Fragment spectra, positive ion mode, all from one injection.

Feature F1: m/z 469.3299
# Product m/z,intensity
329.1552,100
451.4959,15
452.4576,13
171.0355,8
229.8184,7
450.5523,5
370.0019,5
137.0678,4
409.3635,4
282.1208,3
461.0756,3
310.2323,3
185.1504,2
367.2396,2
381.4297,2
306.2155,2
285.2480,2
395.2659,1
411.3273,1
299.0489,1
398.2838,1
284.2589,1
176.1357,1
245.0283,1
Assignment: Ion formula probably C28H46NaO4+. This ion alone may not settle the call. Some main peaks are unassigned, so the spectrum may be mixed. Retention time: 945 s.

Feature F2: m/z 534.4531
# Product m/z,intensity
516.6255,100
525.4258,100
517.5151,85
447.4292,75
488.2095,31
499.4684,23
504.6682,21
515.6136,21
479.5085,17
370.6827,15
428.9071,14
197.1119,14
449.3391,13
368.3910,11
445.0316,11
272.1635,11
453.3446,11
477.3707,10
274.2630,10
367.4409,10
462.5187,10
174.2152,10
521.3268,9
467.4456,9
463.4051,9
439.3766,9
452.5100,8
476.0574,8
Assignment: Ion formula probably C33H60NO4+. This scan alone may not settle the call. Some main peaks are unassigned, so the spectrum may be mixed. Retention time: 948 s.

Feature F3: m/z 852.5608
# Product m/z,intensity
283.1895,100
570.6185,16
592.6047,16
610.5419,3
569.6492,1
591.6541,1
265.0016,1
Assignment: Ion formula probably C43H83NO13P+. This scan alone may not settle the call. Retention time: 955 s.

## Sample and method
Sample origin: Homo sapiens
Mass spectrometer: LTQ Orbitrap Velos
Sample metadata: time: 48 h; material: cells; strain: HEK293T; treatment: viral protein NSP4 plasmid
Dataset: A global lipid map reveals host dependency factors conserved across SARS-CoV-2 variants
